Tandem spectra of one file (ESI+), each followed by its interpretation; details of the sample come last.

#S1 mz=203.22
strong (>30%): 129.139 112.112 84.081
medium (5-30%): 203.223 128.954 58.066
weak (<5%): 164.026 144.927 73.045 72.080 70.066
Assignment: No confident formula. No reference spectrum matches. Eluted at 874 s.

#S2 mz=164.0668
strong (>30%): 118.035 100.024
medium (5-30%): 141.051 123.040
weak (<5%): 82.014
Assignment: Probably not a sample metabolite as such: magnesium adduct ion, MgC6H10N3O+. Eluted at 878 s.

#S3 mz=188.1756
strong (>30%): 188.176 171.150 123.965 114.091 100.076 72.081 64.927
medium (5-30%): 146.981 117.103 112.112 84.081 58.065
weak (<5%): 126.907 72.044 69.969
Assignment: Fragments with one fitting formula: 114.091 C6H12NO+, 100.076 C5H10NO+, 72.081 C4H10N+. No confident formula. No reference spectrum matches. Eluted at 881 s.

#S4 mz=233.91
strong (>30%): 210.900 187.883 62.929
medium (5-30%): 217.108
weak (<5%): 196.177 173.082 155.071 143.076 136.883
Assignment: Likely inorganic or metal-containing ion. Eluted at 883 s.

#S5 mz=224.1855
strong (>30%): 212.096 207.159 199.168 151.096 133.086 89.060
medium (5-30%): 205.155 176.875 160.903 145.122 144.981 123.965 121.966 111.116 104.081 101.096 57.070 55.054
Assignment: No confident formula. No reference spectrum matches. Eluted at 886 s.

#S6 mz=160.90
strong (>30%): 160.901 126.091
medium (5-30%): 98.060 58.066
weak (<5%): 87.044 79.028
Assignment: No confident formula. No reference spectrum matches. Eluted at 886 s.

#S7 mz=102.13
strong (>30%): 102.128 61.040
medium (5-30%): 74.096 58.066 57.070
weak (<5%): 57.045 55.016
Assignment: Fragments with one fitting formula: 58.066 C3H8N+. No confident formula. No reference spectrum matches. Eluted at 887 s.

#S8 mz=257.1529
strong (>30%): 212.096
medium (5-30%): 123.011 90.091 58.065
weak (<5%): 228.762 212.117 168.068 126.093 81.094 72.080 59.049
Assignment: Fragments with one fitting formula: 90.091 C4H12NO+, 58.065 C3H8N+. No confident formula. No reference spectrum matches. Eluted at 888 s.

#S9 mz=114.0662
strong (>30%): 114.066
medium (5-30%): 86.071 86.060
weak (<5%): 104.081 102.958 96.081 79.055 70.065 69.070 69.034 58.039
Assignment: Fragments with one fitting formula: 86.071 C3H8N3+, 86.060 C4H8NO+, 69.034 C4H5O+. No confident formula. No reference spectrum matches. Eluted at 889 s.

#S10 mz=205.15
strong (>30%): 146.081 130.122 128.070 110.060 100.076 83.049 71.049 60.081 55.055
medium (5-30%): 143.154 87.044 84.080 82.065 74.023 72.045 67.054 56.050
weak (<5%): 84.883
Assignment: Fragments with one fitting formula: 143.154 C8H19N2+, 60.081 C3H10N+. No confident formula. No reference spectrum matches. Eluted at 894 s.

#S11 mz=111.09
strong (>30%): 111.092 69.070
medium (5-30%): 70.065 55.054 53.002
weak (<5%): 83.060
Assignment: Fragments with one fitting formula: 70.065 C4H8N+, 69.070 C5H9+, 55.054 C4H7+. No confident formula. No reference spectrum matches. Eluted at 894 s.

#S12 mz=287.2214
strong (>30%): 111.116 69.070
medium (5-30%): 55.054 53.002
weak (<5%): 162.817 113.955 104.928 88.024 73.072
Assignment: Fragments with one fitting formula: 111.116 C8H15+, 69.070 C5H9+, 55.054 C4H7+. No confident formula. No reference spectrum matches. Eluted at 898 s.

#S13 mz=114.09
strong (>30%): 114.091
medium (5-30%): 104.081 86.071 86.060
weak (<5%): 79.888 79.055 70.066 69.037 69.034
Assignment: Fragments with one fitting formula: 86.071 C3H8N3+, 86.060 C4H8NO+, 69.034 C4H5O+. No confident formula. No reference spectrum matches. Eluted at 899 s.

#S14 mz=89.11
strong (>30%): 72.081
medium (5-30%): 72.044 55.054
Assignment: No confident formula. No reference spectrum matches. Eluted at 903 s.

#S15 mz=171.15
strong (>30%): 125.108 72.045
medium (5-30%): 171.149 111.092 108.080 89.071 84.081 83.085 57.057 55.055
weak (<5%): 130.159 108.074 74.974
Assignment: Fragments with one fitting formula: 125.108 C7H13N2+, 89.071 C3H9N2O+, 72.045 C3H6NO+. No confident formula. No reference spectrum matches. Eluted at 904 s.

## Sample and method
Organism: Homo sapiens
Mass spectrometer: Q Exactive
Smoking: ExSmoker
Extract: chloroform/methanol/water (1:3:1)
Method: pHILIC, Q Exactive, positive mode MS/MS
Material: urine
Clinical group: resistant hypertension patients
Dataset: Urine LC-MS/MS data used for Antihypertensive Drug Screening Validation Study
